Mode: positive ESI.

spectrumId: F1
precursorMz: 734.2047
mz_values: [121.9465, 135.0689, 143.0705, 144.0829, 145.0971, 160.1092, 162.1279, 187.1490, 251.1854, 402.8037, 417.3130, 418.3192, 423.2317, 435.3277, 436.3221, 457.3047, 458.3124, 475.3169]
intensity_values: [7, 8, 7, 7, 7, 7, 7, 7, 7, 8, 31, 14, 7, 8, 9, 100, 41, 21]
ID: Small ions: 162.1279 C11H16N+, 145.0971 C6H13N2O2+, 143.0705 C7H11O3+. Formula: undetermined. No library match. tR 329 s.

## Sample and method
Source given for the study: Porites
Instrument: maXis
Study design: Metabolomics of coral and algal interface samples, with Porites coral listed as the organism. Blanks and pooled QC runs are included.
Method: maXis QTOF
Data set: Coral Interface Metabolomics
